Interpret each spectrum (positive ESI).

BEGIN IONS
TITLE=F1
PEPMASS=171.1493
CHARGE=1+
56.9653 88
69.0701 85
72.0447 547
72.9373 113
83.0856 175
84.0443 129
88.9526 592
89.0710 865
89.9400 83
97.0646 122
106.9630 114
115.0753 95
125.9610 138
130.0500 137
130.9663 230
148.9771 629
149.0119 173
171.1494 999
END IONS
The ion is C9H19N2O+. Elutes at 6.0 min.

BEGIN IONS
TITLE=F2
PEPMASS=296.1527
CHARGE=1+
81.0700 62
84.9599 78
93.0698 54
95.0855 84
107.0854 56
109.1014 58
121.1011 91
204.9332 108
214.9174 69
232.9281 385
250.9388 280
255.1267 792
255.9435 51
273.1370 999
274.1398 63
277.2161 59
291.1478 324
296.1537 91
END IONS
By mass alone: 121.1011 C9H13+, 109.1014 C8H13+, 107.0854 C8H11+, 95.0855 C7H11+, 93.0698 C7H9+, 81.0700 C6H9+. No formula scored well. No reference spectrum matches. Elutes at 5.7 min.

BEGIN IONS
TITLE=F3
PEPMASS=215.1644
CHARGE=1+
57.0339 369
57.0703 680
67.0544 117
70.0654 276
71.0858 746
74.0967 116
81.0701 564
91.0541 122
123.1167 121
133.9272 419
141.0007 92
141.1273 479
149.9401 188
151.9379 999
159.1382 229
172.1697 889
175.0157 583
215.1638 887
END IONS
By mass alone: 159.1382 C9H19O2+, 141.1273 C9H17O+, 123.1167 C9H15+, 81.0701 C6H9+, 71.0858 C5H11+, 67.0544 C5H7+, 57.0703 C4H9+, 57.0339 C3H5O+. No formula scored well. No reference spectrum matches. Elutes at 6.0 min.

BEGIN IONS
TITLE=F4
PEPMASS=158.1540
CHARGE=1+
57.0339 25 C3H5O+
57.0704 89 C4H9+
72.0447 15
76.9284 12
76.9332 54
94.9435 17
102.0913 365 C5H12NO+ (loss of C4H8)
105.0729 26
106.0725 22
107.0698 50
115.9642 15
116.1069 13
116.9617 15
117.9595 194
125.0026 13
135.1010 12
135.9701 63
158.1540 999 precursor
END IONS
Tentative composition C9H20NO+. Elutes at 5.8 min.

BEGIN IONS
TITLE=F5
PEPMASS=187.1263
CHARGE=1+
57.0337 36
70.0653 47 C4H8N+
83.0857 224 C6H11+
84.8663 42
86.0965 110 C5H12N+
88.0216 999 C3H6NS+ (loss of C6H13N)
116.9516 55
118.9674 70
131.0857 88
134.9617 57
145.1015 103
146.0600 279
187.1259 435 precursor
END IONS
[M+H]+ of C9H18N2S; best candidate, uncertain: 3-cyclohexyl-1,1-dimethylthiourea, CN(C)C(=S)NC1CCCCC1. Elutes at 5.8 min.
Candidates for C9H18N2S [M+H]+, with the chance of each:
- 3-cyclohexyl-1,1-dimethylthiourea, CN(C)C(=S)NC1CCCCC1 (52%)
- none of these (48%)

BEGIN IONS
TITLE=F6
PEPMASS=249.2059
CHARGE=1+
57.0703 103 C4H9+
59.0496 999 C3H7O+
80.8708 38
84.9596 196
95.0853 69 C7H11+
107.0855 76 C8H11+
125.9864 51
133.1010 62 C10H13+
143.9968 164
161.9933 45
179.0338 254
185.0488 55
END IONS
Ion C13H29O4+, likely [M+H]+ of C13H28O4; structure open. A better scan would help confirm this. Elutes at 5.8 min.
Candidates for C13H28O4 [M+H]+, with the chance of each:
- 3-[3-(3-butoxypropoxy)propoxy]propan-1-ol, CCCCOCCCOCCCOCCCO (5%)
- Tri(propylene glycol) butyl ether, CCCCOCC(C)OCC(C)OCC(C)O (4%)
- Tripropylene glycol butyl ether, CCCCOC(CC)OC(C)COC(O)CC (3%)
- none of these (88%)

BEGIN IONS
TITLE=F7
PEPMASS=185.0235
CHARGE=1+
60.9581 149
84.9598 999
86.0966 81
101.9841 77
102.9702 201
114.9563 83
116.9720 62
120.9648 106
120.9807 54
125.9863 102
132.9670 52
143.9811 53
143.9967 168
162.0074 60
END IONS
Likely inorganic or metal-containing ion. Elutes at 5.7 min.

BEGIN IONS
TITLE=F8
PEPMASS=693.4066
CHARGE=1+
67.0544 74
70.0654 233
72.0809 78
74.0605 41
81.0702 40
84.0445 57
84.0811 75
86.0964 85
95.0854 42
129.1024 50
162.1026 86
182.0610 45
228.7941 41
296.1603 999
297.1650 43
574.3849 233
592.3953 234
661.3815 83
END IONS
By mass alone: 162.1026 C9H12N3+, 86.0964 C5H12N+, 84.0811 C5H10N+, 84.0445 C4H6NO+, 72.0809 C4H10N+, 70.0654 C4H8N+, 67.0544 C5H7+. Possible markers: 70.0654 (proline immonium). Formula candidates: C35H57N4O10+ 0.09. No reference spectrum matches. Elutes at 5.9 min.

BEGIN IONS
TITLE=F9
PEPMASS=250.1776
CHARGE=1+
57.0703 27 C4H9+
59.0496 169 C3H7O+
67.0545 96 C5H7+
81.0701 142 C6H9+
93.0699 72 C7H9+
95.0854 106 C7H11+
109.1010 121 C8H13+
119.0857 26 C9H11+
121.1012 87 C9H13+
123.1165 25 C9H15+
135.1170 35 C10H15+
163.0390 122
179.0339 34
189.1639 32
215.1792 31
233.1169 323
233.1882 26
250.1776 999 precursor
END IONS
The ion is C13H25NNaO2+. Class: Fatty Acyls. Another ion of the same compound would help confirm this. Elutes at 5.8 min.

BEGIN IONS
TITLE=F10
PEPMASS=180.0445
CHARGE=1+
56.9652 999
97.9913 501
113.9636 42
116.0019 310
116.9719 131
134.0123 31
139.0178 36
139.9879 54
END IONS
Probably not a sample metabolite as such: calcium adduct ion, CaC6H10N3O+. Elutes at 5.8 min.

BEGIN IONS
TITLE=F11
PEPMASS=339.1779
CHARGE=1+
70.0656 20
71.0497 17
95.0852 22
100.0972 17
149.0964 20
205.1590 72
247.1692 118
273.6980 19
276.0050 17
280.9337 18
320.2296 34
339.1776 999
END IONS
By mass alone: 149.0964 C10H13O+, 95.0852 C7H11+, 71.0497 C4H7O+, 70.0656 C4H8N+. Possible markers: 70.0656 (proline immonium). No formula scored well. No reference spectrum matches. Elutes at 5.9 min.

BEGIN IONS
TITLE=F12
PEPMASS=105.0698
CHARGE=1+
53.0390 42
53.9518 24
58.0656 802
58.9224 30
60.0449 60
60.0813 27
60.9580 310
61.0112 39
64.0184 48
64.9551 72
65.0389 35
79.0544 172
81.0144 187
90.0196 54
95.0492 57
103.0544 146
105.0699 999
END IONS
Tentative composition C8H9+. Elutes at 5.9 min.

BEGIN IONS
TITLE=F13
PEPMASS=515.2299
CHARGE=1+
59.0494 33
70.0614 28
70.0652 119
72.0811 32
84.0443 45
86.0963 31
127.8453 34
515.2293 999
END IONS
By mass alone: 86.0963 C5H12N+, 84.0443 C4H6NO+, 72.0811 C4H10N+, 70.0652 C4H8N+, 59.0494 C3H7O+. Possible markers: 86.0963 (leucine or isoleucine immonium), 84.0443 (glutamate or glutamine fragment), 70.0652 (proline immonium). No formula scored well. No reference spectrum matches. Elutes at 5.7 min.

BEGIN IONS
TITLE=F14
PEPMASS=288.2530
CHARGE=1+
57.0704 22 C4H9+
73.0286 50 C3H5O2+
74.0604 27 C3H8NO+
88.0757 103 C4H10NO+
90.9766 63
102.0550 229 C4H8NO2+
116.0706 539 C5H10NO2+
120.0652 21
147.0808 21
210.2218 20
224.8958 22
242.2480 72 C15H32NO+ (loss of CH2O2)
270.2433 26 C16H32NO2+ (loss of H2O)
271.1692 55
288.2531 999 precursor
END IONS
[M+H]+ of C16H33NO3; probably 2-(dodecylamino)-3-hydroxybutanoic acid, CCCCCCCCCCCCNC(C(=O)O)C(C)O or a near isomer. Elutes at 5.9 min.
Candidates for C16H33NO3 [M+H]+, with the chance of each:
- 2-(dodecylamino)-3-hydroxybutanoic acid, CCCCCCCCCCCCNC(C(=O)O)C(C)O (34%)
- 3-[2-hydroxydodecyl(methyl)amino]propanoic acid, CCCCCCCCCCC(O)CN(C)CCC(=O)O (6%)
- none of these (60%)

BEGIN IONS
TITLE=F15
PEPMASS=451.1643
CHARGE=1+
57.0703 175 C4H9+
83.0492 540 C5H7O+
117.0099 379
135.0204 160 C4H8O3P+
147.0205 162 C5H8O3P+
165.0311 692 C5H10O4P+
175.0154 700 C6H8O4P+
231.0781 147 C10H16O4P+
275.0677 231
313.1193 112 C15H22O5P+
321.0278 129 C11H15O7P2+
331.1302 999
339.0391 158 C11H17O8P2+
377.0913 400 C15H23O7P2+ (loss of C4H10O)
387.1927 133
395.1017 879 C15H25O8P2+ (loss of C4H8)
433.1533 104 C19H31O7P2+ (loss of H2O)
451.1649 136 precursor
END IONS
Tentative composition C19H33O8P2+. Elutes at 5.8 min.

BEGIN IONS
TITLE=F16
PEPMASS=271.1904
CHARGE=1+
67.0547 183 C5H7+
69.0702 192 C5H9+
71.0859 73 C5H11+
81.0700 436 C6H9+
83.0857 51 C6H11+
95.0856 999 C7H11+
99.0803 60 C6H11O+
109.1014 213 C8H13+
130.0650 246
151.1479 292 C11H19+
161.1326 92 C12H17+
173.1175 60 C9H17O3+ (loss of C6H10O)
179.1432 58 C12H19O+ (loss of C3H8O3)
192.9108 56
197.1544 52 C12H21O2+ (loss of C3H6O2)
254.2468 64
271.1898 267 precursor
END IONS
Ion C15H27O4+, likely [M+H]+ of C15H26O4; structure open. Elutes at 5.7 min.

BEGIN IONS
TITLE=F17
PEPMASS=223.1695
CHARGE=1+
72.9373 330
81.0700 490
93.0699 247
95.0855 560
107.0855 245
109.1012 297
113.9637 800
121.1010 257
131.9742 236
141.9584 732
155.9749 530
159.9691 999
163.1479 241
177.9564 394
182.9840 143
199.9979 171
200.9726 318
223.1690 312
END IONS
Tentative composition C14H23O2+. Much of the strong signal is not assigned to this ion. Elutes at 5.8 min.

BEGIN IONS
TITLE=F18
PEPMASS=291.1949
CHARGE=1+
81.0700 366 C6H9+
91.0543 146 C7H7+
93.0699 257 C7H9+
95.0490 149 C6H7O+
95.0854 135 C7H11+
105.0701 265 C8H9+
107.0852 228 C8H11+
121.0650 142 C8H9O+
145.1011 165 C11H13+
147.0800 117 C10H11O+
161.0960 295 C11H13O+
163.1120 308 C11H15O+
189.1271 118 C13H17O+
242.2477 415
245.1903 328 C17H25O+ (loss of CH2O2)
250.1772 999
273.1845 581 C18H25O2+ (loss of H2O)
291.1951 899 precursor
END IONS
The ion is C18H27O3+. Elutes at 5.9 min.

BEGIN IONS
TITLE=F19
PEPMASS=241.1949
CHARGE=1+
81.0699 64 C6H9+
95.0856 64 C7H11+
121.1012 31 C9H13+
129.0697 33 C10H9+
131.0852 75 C10H11+
133.1013 32 C10H13+
145.1010 152 C11H13+ (loss of C7H12)
157.1014 62 C12H13+ (loss of C6H12)
159.1172 203 C12H15+ (loss of C6H10)
171.1168 182 C13H15+ (loss of C5H10)
173.1326 32 C13H17+ (loss of C5H8)
185.1327 180 C14H17+ (loss of C4H8)
186.0395 201
195.0447 380
199.1481 81 C15H19+ (loss of C3H6)
213.1631 76 C16H21+ (loss of C2H4)
219.0574 32
241.1949 999 precursor
END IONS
The ion is C18H25+. Elutes at 5.9 min.

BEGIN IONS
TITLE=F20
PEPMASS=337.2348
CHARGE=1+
61.9888 6
84.9598 7
163.1119 6
196.1116 48
232.9283 34
250.9383 7
319.2235 180 C18H32NaO3+ (loss of H2O)
320.2267 12
337.2343 999 precursor
END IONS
Tentative composition C18H34NaO4+. A better scan would help confirm this. Elutes at 6.0 min.

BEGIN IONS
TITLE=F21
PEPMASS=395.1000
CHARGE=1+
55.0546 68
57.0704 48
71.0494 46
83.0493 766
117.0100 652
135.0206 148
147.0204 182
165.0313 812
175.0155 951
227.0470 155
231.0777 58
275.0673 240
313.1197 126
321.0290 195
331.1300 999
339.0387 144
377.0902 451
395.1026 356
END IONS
Mass differences fit H2O to 377.0902, C4H8 to 339.0387. Formula candidates: C18H20ClN2O6+ 0.57. The first would be C18H19ClN2O6 as [M+H]+. Under C18H20ClN2O6+: peaks explained: 377.0902 C18H18ClN2O5+, 339.0387 C14H12ClN2O6+, 331.1300 C17H19N2O5+, 313.1197 C17H17N2O4+, 231.0777 C11H16ClO3+, 227.0470 C11H12ClO3+, 175.0155 C7H8ClO3+, 165.0313 C6H10ClO3+, 147.0204 C6H8ClO2+, 135.0206 C5H8ClO2+, 117.0100 C5H6ClO+, 83.0493 C5H7O+, 71.0494 C4H7O+, 57.0704 C4H9+, 55.0546 C4H7+. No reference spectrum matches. Elutes at 5.8 min.

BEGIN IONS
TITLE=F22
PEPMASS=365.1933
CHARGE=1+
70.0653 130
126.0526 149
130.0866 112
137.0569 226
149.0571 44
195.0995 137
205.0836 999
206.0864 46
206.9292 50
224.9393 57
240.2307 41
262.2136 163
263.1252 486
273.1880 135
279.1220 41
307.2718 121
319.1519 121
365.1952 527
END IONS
Mass differences fit C2H6O to 319.1519. By mass alone: 130.0866 C6H12NO2+, 70.0653 C4H8N+. No formula scored well. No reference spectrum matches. Elutes at 5.8 min.

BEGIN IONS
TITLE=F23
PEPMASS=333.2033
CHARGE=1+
207.1002 28 C10H16NaO3+
315.1929 198 C18H28NaO3+ (loss of H2O)
316.1962 21
316.2628 12
333.2033 999 precursor
END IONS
Tentative composition C18H30NaO4+. Elutes at 6.0 min.

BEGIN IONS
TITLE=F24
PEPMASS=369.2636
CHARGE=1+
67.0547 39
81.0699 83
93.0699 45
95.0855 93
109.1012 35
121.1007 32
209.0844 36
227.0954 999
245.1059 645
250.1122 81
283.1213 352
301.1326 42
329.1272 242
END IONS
Tentative composition C21H37O5+. Much of the strong signal is not assigned to this ion. Elutes at 6.0 min.

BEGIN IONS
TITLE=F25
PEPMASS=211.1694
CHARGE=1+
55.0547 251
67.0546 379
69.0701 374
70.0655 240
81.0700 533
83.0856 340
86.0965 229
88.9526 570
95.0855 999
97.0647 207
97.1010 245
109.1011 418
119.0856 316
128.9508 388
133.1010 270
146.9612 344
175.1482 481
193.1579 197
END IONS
Mass differences fit H2O to 193.1579, 2 H2O to 175.1482. By mass alone: 109.1011 C8H13+, 97.1010 C7H13+, 97.0647 C6H9O+, 95.0855 C7H11+, 83.0856 C6H11+, 81.0700 C6H9+, 69.0701 C5H9+, 67.0546 C5H7+, 55.0547 C4H7+. No formula scored well. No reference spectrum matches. Elutes at 5.9 min.

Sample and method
Species: Escherichia coli
Instrument: Q Exactive
Preparation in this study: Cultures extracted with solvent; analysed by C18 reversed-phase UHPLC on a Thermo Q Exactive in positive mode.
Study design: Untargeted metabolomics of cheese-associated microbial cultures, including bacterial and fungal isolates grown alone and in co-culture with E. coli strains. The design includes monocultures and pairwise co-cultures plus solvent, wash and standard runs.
Method: C18 RP-UHPLC positive, Q Exactive
Study: cheese cultures - Jan 2018
